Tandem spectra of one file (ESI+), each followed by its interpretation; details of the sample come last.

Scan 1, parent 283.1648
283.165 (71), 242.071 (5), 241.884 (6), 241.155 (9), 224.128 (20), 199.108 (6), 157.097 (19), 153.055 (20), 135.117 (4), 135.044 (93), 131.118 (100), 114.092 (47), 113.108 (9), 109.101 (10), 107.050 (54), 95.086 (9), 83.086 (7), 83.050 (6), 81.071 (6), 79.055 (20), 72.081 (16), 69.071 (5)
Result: Tentative formulas, best first: C14H23N2O4+, score 0.70. The first would be C14H22N2O4 as [M+H]+. Assuming C14H23N2O4+: peaks explained: 241.155 C12H21N2O3+, 224.128 C12H18NO3+, 199.108 C9H15N2O3+, 157.097 C7H13N2O2+, 153.055 C8H9O3+, 135.117 C10H15+, 135.044 C8H7O2+, 131.118 C6H15N2O+, 114.092 C6H12NO+, 113.108 C6H13N2+, 109.101 C8H13+, 107.050 C7H7O+, 95.086 C7H11+, 83.086 C6H11+, 83.050 C5H7O+, 81.071 C6H9+, 79.055 C6H7+, 72.081 C4H10N+, 69.071 C5H9+. Observed at 8.0 min.

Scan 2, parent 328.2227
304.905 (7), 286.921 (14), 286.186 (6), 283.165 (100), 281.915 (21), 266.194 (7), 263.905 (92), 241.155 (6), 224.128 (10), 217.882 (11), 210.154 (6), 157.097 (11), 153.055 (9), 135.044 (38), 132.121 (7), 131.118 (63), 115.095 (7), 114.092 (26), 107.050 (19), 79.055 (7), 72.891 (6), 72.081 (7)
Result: Tentative composition C16H30N3O4+. Observed at 8.0 min.
Annotated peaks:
  72.081: C4H10N+
  79.055: C6H7+
  107.050: C7H7O+
  114.092: C6H12NO+
  131.118: C6H15N2O+
  135.044: C8H7O2+
  153.055: C8H9O3+
  157.097: C7H13N2O2+
  241.155: C12H21N2O3+ loss of C4H9NO
  283.165: C14H23N2O4+ loss of C2H7N

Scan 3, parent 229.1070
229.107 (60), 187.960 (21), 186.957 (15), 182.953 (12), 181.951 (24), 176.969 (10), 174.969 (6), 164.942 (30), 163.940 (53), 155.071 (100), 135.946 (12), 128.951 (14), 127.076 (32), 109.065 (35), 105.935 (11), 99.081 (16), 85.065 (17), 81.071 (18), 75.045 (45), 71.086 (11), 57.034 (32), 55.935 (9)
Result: Tentative composition C11H17O5+. Observed at 8.2 min.
Annotated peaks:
  57.034: C3H5O+
  71.086: C5H11+
  75.045: C3H7O2+
  81.071: C6H9+
  85.065: C5H9O+
  99.081: C6H11O+
  109.065: C7H9O+
  127.076: C7H11O2+
  155.071: C8H11O3+ loss of C3H6O2
  229.107: precursor

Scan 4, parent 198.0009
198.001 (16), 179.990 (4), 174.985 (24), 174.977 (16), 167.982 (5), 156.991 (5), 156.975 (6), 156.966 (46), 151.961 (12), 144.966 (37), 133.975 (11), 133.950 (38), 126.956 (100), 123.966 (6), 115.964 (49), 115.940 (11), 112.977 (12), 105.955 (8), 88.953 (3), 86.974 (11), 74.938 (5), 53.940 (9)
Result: Likely inorganic or metal-containing ion. Observed at 8.2 min.

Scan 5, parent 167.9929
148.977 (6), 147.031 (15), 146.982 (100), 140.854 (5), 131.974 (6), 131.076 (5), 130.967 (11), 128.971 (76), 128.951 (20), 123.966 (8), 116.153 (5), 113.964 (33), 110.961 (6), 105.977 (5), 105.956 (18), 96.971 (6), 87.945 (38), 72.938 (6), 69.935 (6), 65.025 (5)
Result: Likely inorganic or metal-containing ion. Observed at 8.3 min.

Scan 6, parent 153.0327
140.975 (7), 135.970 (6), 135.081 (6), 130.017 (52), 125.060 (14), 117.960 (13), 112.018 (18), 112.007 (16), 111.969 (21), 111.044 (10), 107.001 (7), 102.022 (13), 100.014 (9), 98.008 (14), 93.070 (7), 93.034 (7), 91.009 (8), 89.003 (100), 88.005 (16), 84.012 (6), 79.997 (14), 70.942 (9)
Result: No confident match or formula. Observed at 8.4 min.

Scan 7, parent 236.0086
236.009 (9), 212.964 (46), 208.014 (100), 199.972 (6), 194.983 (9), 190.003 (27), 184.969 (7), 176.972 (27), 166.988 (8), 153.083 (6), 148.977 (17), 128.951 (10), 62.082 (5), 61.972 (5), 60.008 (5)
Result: Likely inorganic or metal-containing ion. Observed at 8.4 min.

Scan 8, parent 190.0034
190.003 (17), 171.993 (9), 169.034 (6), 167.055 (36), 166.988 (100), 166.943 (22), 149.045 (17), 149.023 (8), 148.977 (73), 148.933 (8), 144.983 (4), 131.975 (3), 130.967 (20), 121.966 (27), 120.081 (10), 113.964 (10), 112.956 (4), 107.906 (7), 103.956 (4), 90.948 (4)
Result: Likely inorganic or metal-containing ion. Observed at 8.6 min.

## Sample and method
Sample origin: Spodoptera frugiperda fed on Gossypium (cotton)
Acquired on: Q Exactive
Preparation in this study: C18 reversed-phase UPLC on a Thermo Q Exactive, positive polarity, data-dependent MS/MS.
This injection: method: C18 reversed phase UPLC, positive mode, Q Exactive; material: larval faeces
Project: Massive Cotton pos gutcontent faeces
